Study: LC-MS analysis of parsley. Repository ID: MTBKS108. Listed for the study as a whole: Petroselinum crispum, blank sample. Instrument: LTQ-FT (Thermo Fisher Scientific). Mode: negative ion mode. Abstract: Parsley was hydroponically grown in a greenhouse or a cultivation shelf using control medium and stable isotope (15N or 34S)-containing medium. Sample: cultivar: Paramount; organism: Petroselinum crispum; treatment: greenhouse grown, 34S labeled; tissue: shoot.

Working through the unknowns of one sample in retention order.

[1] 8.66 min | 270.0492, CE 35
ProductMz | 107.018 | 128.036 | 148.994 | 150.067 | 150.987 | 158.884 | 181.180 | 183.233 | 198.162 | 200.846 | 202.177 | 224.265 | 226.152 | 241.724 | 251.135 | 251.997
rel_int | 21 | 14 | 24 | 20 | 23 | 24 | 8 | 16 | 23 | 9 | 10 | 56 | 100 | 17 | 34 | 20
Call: Ion formula probably C15H9O5-. What was isolated is the M+1 isotope of that ion.

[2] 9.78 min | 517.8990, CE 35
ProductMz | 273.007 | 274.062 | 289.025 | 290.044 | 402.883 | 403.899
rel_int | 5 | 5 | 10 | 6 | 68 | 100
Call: Reads as inorganic or metal-containing ion. Confidence 0.65.

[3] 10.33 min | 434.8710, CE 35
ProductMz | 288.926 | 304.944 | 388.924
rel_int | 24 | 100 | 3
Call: Reads as inorganic or metal-containing ion. Confidence 0.65.

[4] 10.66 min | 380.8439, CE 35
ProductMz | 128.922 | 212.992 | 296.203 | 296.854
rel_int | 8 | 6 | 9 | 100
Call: Reads as inorganic or metal-containing ion. Confidence 0.65.

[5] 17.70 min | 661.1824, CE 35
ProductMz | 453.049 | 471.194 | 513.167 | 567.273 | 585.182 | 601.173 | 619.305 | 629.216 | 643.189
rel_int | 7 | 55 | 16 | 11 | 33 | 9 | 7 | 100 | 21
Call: No confident formula. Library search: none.

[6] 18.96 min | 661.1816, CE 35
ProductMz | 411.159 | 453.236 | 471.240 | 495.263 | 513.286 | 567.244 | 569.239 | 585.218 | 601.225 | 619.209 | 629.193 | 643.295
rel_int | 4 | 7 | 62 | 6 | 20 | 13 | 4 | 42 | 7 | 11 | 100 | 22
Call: Ranked ion formulas (unconfirmed): C28H39O14P2- 0.69. Top candidate: [M-H]- of C28H40O14P2. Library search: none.

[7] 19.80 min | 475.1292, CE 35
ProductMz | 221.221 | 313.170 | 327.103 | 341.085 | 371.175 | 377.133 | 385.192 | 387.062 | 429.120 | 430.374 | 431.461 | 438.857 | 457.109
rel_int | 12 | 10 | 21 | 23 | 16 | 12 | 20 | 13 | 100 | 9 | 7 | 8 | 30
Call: Ranked ion formulas (unconfirmed): C27H21F2N2O2S- 0.57; C24H22F3N2O3S- 0.43. Assuming C27H21F2N2O2S-: fragment formulas: 387.062 C22H12FN2O2S-, 327.103 C20H17F2S-. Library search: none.

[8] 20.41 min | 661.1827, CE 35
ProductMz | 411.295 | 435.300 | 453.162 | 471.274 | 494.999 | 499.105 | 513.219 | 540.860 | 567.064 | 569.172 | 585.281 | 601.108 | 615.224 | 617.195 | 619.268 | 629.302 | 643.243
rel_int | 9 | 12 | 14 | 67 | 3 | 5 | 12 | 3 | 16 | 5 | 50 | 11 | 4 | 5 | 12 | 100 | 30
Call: Ion formula probably C24H37O21-. Another ion of the same compound would help confirm this. Some main peaks are unassigned, so the spectrum may be mixed.

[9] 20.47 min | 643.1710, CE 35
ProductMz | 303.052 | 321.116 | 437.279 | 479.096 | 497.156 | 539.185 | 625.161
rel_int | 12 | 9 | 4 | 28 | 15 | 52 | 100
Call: Precursor loses H2O to 625.161. Ranked ion formulas (unconfirmed): C37H27N2O9- 0.52. Top candidate: [M-H]- of C37H28N2O9. Assuming C37H27N2O9-: fragment formulas: 625.161 C37H25N2O8-, 303.052 C15H11O7-. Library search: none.

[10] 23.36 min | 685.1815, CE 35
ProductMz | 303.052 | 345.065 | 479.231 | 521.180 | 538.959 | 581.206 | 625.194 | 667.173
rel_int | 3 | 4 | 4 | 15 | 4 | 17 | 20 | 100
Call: Precursor loses H2O to 667.173. Ranked ion formulas (unconfirmed): C29H35FN2O14P- 0.64. Top candidate: [M-H]- of C29H36FN2O14P. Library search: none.

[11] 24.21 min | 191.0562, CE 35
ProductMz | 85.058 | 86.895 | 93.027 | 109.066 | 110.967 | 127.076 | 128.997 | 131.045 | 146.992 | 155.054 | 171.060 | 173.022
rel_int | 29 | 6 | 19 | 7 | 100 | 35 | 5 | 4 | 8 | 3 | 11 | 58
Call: Ion formula probably C7H11O6-. A better scan would help confirm this. Some main peaks are unassigned, so the spectrum may be mixed.

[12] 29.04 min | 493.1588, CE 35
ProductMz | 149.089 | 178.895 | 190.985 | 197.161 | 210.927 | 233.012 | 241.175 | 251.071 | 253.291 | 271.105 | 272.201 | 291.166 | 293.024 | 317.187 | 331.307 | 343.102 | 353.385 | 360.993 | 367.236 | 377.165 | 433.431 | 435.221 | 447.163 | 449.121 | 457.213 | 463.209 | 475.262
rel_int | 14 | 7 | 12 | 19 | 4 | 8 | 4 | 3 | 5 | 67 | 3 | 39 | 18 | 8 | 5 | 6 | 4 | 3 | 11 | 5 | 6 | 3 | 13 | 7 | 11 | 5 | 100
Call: Ion formula probably C20H29O14-. A better scan would help confirm this. Some main peaks are unassigned, so the spectrum may be mixed.

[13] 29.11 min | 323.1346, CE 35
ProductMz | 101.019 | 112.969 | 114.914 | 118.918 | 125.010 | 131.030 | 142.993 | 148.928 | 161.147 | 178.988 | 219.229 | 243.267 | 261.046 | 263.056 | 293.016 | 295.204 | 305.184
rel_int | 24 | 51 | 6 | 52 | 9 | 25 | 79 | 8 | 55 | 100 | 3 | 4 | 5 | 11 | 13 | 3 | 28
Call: Ion formula probably C13H23O9-. A better scan would help confirm this. Some main peaks are unassigned, so the spectrum may be mixed.

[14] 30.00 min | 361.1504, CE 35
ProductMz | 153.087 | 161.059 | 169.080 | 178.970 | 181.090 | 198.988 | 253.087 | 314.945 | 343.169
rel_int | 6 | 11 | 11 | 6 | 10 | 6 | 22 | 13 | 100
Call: Ion formula probably C16H25O9-. Another ion of the same compound would help confirm this. Some main peaks are unassigned, so the spectrum may be mixed. The spectrum may be mixed.

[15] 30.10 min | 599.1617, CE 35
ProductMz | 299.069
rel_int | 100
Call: Ion formula C26H31O16-; adduct and structure open. A better scan would help confirm this.

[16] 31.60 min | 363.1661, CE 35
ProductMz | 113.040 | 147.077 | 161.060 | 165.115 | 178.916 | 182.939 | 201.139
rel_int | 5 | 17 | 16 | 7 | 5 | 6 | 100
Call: Ranked ion formulas (unconfirmed): C17H23N4O5- 0.10. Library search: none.

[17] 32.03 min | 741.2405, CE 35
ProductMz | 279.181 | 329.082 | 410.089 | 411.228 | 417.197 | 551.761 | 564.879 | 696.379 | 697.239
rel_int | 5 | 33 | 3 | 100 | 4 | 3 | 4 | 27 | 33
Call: Ranked ion formulas (unconfirmed): C38H37N4O12- 0.13. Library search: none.

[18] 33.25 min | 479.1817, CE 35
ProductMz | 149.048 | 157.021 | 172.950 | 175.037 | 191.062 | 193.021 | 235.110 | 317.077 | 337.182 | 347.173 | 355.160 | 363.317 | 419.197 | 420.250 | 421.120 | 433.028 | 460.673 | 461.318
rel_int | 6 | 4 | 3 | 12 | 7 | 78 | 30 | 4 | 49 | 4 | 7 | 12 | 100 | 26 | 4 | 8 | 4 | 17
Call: Ranked ion formulas (unconfirmed): C18H31N4O9S- 0.21. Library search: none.

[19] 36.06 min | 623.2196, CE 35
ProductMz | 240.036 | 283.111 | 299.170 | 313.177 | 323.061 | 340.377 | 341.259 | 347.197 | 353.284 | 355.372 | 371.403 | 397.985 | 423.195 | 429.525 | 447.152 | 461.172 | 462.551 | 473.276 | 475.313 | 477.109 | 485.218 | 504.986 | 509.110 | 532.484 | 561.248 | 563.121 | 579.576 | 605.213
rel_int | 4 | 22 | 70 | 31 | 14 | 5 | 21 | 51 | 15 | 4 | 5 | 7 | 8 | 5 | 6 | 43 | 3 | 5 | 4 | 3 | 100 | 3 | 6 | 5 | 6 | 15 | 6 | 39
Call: Ranked ion formulas (unconfirmed): C27H35N4O13- 0.32. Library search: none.
